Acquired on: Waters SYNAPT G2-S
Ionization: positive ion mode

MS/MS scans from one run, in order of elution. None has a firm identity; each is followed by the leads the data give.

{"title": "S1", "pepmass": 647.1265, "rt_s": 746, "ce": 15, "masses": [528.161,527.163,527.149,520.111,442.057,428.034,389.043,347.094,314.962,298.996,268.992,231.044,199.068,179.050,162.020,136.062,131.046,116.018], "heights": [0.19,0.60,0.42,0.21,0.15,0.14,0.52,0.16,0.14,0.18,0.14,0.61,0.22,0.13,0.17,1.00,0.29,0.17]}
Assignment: By mass alone: 136.062 C5H6N5+. Often a marker: 136.062 (protonated adenine); isomers are possible.

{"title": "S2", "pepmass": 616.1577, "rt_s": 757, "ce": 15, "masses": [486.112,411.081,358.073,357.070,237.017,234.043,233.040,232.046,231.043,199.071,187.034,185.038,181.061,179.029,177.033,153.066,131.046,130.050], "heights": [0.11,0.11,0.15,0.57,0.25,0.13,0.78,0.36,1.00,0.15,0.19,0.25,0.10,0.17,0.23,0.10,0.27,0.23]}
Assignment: By mass alone: 153.066 C7H9N2O2+, 130.050 C5H8NO3+.

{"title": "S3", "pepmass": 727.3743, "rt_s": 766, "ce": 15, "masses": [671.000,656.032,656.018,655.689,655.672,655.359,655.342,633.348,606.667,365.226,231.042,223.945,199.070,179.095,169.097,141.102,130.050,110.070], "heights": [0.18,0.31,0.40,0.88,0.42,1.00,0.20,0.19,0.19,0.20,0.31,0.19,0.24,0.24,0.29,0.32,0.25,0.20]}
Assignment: By mass alone: 141.102 C7H13N2O+, 130.050 C5H8NO3+. The spectrum may be mixed.

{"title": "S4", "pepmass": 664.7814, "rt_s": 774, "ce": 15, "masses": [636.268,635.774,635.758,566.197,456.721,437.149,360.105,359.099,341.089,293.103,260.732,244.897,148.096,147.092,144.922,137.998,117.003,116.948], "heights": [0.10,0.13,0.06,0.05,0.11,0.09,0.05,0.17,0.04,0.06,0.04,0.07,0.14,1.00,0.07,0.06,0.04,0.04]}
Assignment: Likely multiply charged ion. This ion alone may not settle the call. Estimated probability 0.90. The spectrum may be mixed.

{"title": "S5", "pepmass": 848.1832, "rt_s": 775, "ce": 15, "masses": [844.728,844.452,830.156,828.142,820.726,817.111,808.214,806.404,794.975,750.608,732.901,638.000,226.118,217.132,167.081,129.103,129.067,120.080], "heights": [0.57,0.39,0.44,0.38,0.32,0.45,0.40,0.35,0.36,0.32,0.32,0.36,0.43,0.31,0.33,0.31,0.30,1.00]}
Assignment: By mass alone: 120.080 C8H10N+. Often a marker: 120.080 (phenylalanine immonium); isomers are possible. The spectrum may be mixed.

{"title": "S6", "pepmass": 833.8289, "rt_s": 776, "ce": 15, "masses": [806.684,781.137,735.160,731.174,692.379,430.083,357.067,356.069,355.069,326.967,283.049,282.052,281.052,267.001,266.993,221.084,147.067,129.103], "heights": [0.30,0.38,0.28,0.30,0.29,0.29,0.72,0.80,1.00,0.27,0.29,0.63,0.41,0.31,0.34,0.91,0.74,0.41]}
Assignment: By mass alone: 129.103 C6H13N2O+. The spectrum may be mixed.

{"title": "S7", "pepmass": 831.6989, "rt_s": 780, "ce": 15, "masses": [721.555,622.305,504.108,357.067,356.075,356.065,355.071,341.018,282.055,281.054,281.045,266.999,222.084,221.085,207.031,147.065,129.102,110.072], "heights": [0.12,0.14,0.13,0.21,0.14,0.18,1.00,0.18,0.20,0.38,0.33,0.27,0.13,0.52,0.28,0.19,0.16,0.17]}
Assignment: By mass alone: 129.102 C6H13N2O+. The spectrum may be mixed.

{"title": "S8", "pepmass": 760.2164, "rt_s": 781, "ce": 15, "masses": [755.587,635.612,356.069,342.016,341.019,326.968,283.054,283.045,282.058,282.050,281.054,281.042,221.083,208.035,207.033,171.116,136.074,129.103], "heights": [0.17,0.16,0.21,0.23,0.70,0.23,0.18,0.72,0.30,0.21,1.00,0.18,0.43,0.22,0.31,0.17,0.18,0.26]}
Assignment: Likely siloxane background ion. This scan alone may not settle the call. Estimated probability 0.93. The spectrum may be mixed.

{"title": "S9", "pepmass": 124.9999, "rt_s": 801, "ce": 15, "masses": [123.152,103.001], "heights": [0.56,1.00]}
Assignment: Ion formula probably C2H6O4P+. May be an in-source fragment. Some main peaks are unassigned, so the spectrum may be mixed.

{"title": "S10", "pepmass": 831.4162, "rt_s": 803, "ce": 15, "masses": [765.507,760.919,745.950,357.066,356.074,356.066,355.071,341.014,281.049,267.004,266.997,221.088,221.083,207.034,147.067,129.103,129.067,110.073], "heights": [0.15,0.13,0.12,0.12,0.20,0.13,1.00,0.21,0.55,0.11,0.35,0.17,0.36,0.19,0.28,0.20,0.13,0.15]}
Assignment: Not annotated. The spectrum may be mixed.

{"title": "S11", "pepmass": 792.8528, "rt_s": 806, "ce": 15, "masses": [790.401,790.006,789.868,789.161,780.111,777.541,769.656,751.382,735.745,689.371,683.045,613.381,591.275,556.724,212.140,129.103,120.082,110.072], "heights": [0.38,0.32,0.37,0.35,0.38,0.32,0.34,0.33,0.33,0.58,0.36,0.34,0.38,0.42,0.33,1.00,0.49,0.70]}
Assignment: By mass alone: 129.103 C6H13N2O+. The spectrum may be mixed.

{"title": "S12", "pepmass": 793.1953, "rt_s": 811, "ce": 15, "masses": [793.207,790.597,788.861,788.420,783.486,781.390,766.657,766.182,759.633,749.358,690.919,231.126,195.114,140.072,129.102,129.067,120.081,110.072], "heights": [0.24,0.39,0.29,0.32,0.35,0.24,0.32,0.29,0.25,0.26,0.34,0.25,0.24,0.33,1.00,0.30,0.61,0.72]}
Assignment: By mass alone: 140.072 C7H10NO2+, 120.081 C8H10N+. Often a marker: 120.081 (phenylalanine immonium); isomers are possible. The spectrum may be mixed.

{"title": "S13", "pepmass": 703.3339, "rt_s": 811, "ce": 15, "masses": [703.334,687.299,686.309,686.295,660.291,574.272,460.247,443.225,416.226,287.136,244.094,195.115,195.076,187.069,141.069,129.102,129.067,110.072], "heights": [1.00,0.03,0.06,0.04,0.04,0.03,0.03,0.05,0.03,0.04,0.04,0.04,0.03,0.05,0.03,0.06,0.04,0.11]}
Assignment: Mass differences fit NH3 to 686.309. By mass alone: 129.067 C5H9N2O2+. The spectrum may be mixed.

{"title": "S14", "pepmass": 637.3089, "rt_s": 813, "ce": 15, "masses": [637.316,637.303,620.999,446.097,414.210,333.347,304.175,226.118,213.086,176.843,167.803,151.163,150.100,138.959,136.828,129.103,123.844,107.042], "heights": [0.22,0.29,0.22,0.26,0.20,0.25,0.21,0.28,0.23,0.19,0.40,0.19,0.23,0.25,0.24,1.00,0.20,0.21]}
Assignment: By mass alone: 129.103 C6H13N2O+. The spectrum may be mixed.

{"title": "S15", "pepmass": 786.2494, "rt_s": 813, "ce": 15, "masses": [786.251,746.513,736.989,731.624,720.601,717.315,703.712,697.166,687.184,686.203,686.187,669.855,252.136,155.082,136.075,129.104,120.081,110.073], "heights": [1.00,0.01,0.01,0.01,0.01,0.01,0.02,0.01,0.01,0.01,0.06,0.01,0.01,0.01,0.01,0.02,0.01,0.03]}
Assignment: By mass alone: 155.082 C7H11N2O2+, 120.081 C8H10N+. The spectrum may be mixed.
